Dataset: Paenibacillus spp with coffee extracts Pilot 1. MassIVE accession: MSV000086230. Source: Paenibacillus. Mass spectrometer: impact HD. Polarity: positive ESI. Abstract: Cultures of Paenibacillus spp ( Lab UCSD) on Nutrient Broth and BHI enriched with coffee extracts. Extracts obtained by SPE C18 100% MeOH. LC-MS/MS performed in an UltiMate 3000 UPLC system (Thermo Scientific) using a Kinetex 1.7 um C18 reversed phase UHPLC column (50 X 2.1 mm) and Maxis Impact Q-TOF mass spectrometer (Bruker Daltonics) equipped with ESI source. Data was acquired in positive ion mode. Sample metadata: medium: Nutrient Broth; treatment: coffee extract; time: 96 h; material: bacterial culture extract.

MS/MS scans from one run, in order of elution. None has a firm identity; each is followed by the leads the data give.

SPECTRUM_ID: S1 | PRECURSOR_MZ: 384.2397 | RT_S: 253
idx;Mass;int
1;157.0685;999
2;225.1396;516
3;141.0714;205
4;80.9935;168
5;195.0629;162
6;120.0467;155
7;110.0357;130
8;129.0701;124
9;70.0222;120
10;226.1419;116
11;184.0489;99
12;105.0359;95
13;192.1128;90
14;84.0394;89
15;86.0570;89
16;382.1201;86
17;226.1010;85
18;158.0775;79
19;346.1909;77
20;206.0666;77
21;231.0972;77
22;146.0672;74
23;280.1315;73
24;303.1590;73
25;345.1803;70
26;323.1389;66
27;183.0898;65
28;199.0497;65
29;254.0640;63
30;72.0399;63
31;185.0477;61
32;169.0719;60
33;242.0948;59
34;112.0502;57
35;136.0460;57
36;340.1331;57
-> By mass alone: 112.0502 C4H6N3O+. Formula: undetermined. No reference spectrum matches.

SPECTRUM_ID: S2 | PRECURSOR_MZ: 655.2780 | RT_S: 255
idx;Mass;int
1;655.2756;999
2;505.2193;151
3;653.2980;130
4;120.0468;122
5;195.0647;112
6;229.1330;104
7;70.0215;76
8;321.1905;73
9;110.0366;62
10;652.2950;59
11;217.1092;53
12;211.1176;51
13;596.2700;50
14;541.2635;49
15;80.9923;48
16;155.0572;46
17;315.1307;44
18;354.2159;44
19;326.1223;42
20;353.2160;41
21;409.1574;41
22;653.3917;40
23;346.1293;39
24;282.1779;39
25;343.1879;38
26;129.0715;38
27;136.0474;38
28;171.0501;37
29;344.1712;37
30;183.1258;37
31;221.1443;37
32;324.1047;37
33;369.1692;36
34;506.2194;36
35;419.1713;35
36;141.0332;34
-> Best ion formula, uncertain: C36H39N4O8+. Estimated probability 0.55.
Peaks: 655.2756 C36H39N4O8+ (precursor); 505.2193 C28H31N3O6+•; 354.2159 C21H28N3O2+; 346.1293 C18H20NO6+; 344.1712 C16H26NO7+; 343.1879 C16H27N2O6+; 315.1307 C12H19N4O6+; 229.1330 C14H17N2O+; 217.1092 C11H13N4O+; 211.1176 C8H19O6+; 195.0647 C10H11O4+; 171.0501 C4H11O7+; 155.0572 C5H7N4O2+; 110.0366 C6H6O2+•

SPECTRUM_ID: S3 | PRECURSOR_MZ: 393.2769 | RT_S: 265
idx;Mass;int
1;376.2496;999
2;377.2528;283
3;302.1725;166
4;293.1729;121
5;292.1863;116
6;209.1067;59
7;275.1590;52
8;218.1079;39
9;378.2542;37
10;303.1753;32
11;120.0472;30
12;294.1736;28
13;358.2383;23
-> Precursor loses NH3 to 376.2496. Formula candidates: C22H37N2O4+, score 0.65. The first would be C22H36N2O4 as [M+H]+. Assuming C22H37N2O4+: main product ions: 376.2496 C22H34NO4+, 209.1067 C14H13N2+. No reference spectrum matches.

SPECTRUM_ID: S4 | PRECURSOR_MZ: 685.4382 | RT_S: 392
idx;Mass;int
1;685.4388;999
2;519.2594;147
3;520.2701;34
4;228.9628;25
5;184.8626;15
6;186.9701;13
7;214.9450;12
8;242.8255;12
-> Best ion formula, uncertain: C42H63NaO4P+. Another ion of the same compound would help confirm this.

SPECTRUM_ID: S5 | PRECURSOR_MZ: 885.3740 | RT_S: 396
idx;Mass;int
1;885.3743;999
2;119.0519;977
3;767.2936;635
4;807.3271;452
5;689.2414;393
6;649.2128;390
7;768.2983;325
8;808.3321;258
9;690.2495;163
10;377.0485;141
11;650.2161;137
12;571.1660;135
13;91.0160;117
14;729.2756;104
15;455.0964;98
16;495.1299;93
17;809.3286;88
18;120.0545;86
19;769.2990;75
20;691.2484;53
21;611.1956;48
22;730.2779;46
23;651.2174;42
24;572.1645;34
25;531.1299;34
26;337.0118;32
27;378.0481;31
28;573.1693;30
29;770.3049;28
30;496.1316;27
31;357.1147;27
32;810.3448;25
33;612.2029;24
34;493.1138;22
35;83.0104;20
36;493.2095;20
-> Best ion formula, uncertain: C42H61O20+. Another ion of the same compound would help confirm this. Estimated probability 0.67.
Peaks: 885.3743 C42H61O20+ (precursor); 808.3321 C36H56O20+•; 807.3271 C36H55O20+ (C6H6 lost); 768.2983 C40H48O15+•; 690.2495 C34H42O15+•; 649.2128 C31H37O15+; 611.1956 C28H35O15+; 571.1660 C25H31O15+; 455.0964 C23H19O10+; 377.0485 C17H13O10+

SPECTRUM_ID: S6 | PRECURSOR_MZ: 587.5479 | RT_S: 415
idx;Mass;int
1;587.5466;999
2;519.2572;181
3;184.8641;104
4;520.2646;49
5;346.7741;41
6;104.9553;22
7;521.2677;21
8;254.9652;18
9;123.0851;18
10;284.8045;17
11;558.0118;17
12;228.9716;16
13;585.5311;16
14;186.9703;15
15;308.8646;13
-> Likely inorganic or metal-containing ion. A better scan would help confirm this. Estimated probability 0.78.

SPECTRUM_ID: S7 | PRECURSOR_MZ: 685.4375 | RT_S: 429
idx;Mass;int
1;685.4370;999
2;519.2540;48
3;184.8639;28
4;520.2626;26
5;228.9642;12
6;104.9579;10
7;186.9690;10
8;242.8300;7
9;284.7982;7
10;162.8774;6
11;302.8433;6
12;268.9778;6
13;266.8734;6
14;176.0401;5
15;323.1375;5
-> Best ion formula, uncertain: C42H63NaO4P+. Another ion of the same compound would help confirm this.

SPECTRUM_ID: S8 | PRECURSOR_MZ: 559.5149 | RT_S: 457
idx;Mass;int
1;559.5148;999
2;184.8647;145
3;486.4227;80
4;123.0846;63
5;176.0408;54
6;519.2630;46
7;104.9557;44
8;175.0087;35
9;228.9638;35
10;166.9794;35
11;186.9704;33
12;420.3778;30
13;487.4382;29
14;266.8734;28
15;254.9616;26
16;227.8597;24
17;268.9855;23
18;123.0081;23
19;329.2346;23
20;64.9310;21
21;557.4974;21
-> Likely inorganic or metal-containing ion. A better scan would help confirm this. Estimated probability 0.78.

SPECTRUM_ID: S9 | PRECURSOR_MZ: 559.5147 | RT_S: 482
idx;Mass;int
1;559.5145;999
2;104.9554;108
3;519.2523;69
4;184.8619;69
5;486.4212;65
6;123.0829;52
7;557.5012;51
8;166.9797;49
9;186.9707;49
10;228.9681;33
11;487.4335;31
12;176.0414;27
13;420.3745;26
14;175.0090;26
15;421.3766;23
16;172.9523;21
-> Likely inorganic or metal-containing ion. A better scan would help confirm this. Estimated probability 0.74.

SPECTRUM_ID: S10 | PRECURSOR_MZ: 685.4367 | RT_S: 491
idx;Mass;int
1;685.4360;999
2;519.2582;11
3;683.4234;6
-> The ion is C42H63NaO4P+. Another ion of the same compound would help confirm this.

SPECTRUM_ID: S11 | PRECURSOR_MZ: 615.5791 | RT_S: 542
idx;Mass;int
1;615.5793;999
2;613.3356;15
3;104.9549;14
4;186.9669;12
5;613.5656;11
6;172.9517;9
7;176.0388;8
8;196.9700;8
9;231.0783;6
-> Likely inorganic or metal-containing ion. Estimated probability 0.80.

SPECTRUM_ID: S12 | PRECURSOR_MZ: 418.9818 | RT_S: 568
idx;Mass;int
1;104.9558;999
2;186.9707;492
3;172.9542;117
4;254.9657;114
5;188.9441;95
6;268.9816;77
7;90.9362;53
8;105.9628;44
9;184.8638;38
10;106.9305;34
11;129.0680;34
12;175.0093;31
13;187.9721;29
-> Likely inorganic or metal-containing ion. Estimated probability 0.80.

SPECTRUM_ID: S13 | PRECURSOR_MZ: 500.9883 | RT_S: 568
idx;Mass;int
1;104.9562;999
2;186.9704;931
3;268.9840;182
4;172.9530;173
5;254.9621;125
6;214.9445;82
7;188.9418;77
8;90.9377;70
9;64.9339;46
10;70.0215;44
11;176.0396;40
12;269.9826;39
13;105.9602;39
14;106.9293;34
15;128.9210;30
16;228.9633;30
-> Likely inorganic or metal-containing ion. Estimated probability 0.80.

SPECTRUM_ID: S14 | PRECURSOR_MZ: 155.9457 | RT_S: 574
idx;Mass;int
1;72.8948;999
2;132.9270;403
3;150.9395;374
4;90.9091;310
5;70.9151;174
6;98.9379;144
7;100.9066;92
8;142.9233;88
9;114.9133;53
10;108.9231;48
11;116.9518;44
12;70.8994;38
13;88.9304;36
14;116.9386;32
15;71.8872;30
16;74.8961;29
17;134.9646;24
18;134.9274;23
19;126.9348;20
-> Likely inorganic or metal-containing ion. Estimated probability 0.80.

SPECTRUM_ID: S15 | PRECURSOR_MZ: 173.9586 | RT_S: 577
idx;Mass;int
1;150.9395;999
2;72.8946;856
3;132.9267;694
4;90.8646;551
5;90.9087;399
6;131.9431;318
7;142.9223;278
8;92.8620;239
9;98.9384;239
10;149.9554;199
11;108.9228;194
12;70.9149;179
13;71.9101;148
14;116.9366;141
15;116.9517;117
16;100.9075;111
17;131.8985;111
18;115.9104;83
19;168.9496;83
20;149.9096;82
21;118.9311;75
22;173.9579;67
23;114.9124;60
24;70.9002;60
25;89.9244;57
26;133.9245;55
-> Likely inorganic or metal-containing ion. Estimated probability 0.80.

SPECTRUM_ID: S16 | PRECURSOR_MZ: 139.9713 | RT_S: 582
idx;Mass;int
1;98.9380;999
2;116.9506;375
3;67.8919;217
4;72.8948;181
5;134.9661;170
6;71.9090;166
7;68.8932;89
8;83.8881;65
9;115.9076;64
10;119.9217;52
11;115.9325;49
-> Likely inorganic or metal-containing ion. Estimated probability 0.80.
